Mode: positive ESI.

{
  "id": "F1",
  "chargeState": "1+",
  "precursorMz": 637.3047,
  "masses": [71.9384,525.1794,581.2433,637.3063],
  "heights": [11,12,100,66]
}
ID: Tentative composition C33H51O8P2+. This ion alone may not settle the call. Retention time: 1654 s.
Peaks: m/z 581.2433 C29H43O8P2+ (C4H8 lost); m/z 637.3063 precursor

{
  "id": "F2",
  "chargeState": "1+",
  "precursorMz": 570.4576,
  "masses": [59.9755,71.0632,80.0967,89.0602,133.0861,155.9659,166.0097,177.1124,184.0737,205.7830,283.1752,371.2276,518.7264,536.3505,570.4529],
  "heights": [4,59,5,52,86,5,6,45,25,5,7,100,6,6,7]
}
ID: Ion C29H64NO9+, likely [M+NH4]+ of C29H60O9; structure open. Retention time: 1655 s.
Candidates for C29H60O9 [M+NH4]+, with the chance of each: CCCCCCCCCCCC(C)OCCOCCOCCOCCOCCOCCOCCOCCO 23%; CCCCCCCCCCCCCOCCOCCOCCOCCOCCOCCOCCOCCO 6%; CCCCCCC(CCCCCC)OCCOCCOCCOCCOCCOCCOCCOCCO (in silico) 3%; other 68%
Peaks: m/z 89.0602 C4H9O2+; m/z 133.0861 C6H13O3+; m/z 177.1124 C8H17O4+; m/z 283.1752 C12H27O7+; m/z 371.2276 C16H35O9+ (C13H29N lost); m/z 570.4529 precursor

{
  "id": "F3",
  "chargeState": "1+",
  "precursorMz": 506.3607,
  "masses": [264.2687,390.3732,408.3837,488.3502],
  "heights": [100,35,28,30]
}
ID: Probably CerP 26:1;O2, C26H52NO6P, as [M+H]+. Retention time: 1655 s.
Peaks: m/z 264.2687 C18H34N+; m/z 408.3837 C26H50NO2+ (H3PO4 lost); m/z 488.3502 C26H51NO5P+ (H2O lost)

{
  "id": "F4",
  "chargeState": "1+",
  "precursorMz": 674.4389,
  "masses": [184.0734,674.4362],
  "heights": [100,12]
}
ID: Probably PS O-29:3, C35H64NO9P, as [M+H]+. Retention time: 1656 s.

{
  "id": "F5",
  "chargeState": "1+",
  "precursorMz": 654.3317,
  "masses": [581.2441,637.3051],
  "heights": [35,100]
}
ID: Tentatively CC(C)(C)c1ccc(OP2(=O)OCC3(CO2)COP(=O)(Oc2ccc(C(C)(C)C)cc2C(C)(C)C)OC3)c(C(C)(C)C)c1 (C33H50O8P2, [M+NH4]+). A better scan would help confirm this. Retention time: 1656 s.
Candidates for C33H50O8P2 [M+NH4]+, with the chance of each: CC(C)(C)c1ccc(OP2(=O)OCC3(CO2)COP(=O)(Oc2ccc(C(C)(C)C)cc2C(C)(C)C)OC3)c(C(C)(C)C)c1 55%; other 45%
Peaks: m/z 581.2441 C29H43O8P2+ (C4H11N lost); m/z 637.3051 C33H51O8P2+ (NH3 lost)

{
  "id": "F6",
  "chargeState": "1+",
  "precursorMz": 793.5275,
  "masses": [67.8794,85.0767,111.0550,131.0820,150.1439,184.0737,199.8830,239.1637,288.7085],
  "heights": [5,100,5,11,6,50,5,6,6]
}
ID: Low-mass fragments fit 131.0820 C5H11N2O2+, 85.0767 C4H9N2+. Retention time: 1657 s.

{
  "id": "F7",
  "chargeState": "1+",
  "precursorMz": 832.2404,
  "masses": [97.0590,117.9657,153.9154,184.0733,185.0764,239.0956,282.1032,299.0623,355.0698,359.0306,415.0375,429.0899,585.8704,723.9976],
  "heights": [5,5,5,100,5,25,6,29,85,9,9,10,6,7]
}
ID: Reads as siloxane background ion. Retention time: 1664 s.

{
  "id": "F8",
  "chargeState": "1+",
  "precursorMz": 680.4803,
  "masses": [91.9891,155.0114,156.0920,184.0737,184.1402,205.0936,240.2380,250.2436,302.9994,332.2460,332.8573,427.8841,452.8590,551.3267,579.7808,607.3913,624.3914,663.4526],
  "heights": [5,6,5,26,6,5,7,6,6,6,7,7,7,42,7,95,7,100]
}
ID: Tentative composition C42H67NO4P+. This ion alone may not settle the call. Retention time: 1666 s.

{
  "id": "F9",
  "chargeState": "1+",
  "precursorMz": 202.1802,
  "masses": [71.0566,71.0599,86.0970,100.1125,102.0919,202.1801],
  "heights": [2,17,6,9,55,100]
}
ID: Ion formula C11H24NO2+; adduct and structure open. Retention time: 1666 s.
Candidates for C11H20O2 [M+NH4]+, with the chance of each: Cyclohexyl isovalerate, CC(C)CC(=O)OC1CCCCC1 27%; other 73%
Peaks: m/z 86.0970 C5H12N+ (C6H12O2 lost); m/z 100.1125 C6H14N+ (C5H10O2 lost); m/z 102.0919 C5H12NO+ (C6H12O lost); m/z 202.1801 precursor

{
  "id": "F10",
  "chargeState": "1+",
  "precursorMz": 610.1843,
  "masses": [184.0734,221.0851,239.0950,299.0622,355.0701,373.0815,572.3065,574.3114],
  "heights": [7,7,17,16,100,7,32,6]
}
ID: Reads as siloxane background ion. Retention time: 1676 s.

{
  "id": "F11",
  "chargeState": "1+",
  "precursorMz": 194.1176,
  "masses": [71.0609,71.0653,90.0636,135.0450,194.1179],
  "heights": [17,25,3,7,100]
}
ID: Tentative composition C11H16NO2+. Retention time: 1677 s.

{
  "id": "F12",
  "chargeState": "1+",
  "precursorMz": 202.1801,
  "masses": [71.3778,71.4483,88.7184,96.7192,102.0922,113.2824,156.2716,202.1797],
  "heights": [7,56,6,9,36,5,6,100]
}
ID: Ion formula C11H24NO2+; adduct and structure open. A better scan would help confirm this. Retention time: 1677 s.

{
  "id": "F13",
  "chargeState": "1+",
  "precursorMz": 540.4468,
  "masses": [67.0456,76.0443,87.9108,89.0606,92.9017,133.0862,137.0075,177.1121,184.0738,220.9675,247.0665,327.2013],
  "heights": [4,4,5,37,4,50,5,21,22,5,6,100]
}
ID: [M+NH4]+ of C28H58O8; a weak lead is CCCCCCCCCCCCCCOCCOCCOCCOCCOCCOCCOCCO or something close to it. Class: Organooxygen compounds. Retention time: 1678 s.
Candidates for C28H58O8 [M+NH4]+, with the chance of each: CCCCCCCCCCCCCCOCCOCCOCCOCCOCCOCCOCCO 58%; other 42%
Peaks: m/z 137.0075 C3H5O6+; m/z 327.2013 C14H31O8+

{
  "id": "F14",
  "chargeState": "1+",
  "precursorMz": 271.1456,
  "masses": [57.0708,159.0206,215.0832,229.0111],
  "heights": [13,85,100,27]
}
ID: Ion C14H24O3P+, likely [M+H]+ of C14H23O3P; structure open. Class: Benzene and substituted derivatives. Retention time: 1682 s.
Candidates for C14H23O3P [M+H]+, with the chance of each: (2,4-ditert-butylphenyl) dihydrogen phosphite, CC(C)(C)c1ccc(OP(O)O)c(C(C)(C)C)c1 19%; other 81%
Peaks: m/z 57.0708 C4H9+; m/z 159.0206 C6H8O3P+ (C8H16 lost); m/z 215.0832 C10H16O3P+ (C4H8 lost)

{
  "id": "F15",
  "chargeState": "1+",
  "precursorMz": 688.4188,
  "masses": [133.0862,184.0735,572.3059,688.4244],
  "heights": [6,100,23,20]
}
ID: Tentative composition C35H63NO10P+. This ion alone may not settle the call. Retention time: 1684 s.

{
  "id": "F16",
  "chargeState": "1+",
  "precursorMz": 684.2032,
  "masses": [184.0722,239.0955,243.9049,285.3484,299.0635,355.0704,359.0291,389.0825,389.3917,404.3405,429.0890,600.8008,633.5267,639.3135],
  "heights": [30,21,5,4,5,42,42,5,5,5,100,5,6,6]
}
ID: Reads as siloxane background ion. Retention time: 1686 s.

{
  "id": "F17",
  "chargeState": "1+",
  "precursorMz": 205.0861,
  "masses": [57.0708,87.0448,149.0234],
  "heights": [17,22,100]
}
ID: [M+H-H2O]+ of C12H14O4; probably Monobutyl phthalate, CCCCOC(=O)c1ccccc1C(=O)O or a near isomer. Retention time: 1686 s.
Candidates for C12H14O4 [M+H-H2O]+, with the chance of each: Monobutyl phthalate, CCCCOC(=O)c1ccccc1C(=O)O 42%; other 58%
Peaks: m/z 57.0708 C4H9+ (C8H4O3 lost); m/z 87.0448 C4H7O2+ (C8H6O lost); m/z 149.0234 C8H5O3+ (C4H8 lost)

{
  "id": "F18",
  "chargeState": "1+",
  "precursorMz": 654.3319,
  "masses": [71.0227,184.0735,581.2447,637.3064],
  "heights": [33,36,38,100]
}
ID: Tentative composition C33H54NO8P2+. A better scan would help confirm this. Retention time: 1690 s.
Peaks: m/z 581.2447 C29H43O8P2+ (C4H11N lost); m/z 637.3064 C33H51O8P2+ (NH3 lost)

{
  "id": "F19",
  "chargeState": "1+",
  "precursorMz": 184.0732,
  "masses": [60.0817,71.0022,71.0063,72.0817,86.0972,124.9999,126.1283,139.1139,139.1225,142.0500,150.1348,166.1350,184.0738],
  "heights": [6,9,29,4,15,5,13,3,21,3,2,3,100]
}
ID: Tentative composition C5H15NO4P+. The call may need more than this one scan. Retention time: 1692 s.

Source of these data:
Instrument: Q Exactive
Sample metadata: method: reverse phase LC, Q Exactive, positive mode; run type: standard; material: lipid standard mix
Dataset: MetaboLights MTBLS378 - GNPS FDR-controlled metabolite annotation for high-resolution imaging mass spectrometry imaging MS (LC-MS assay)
Keywords: GNPS Metabolomics MetaboLights
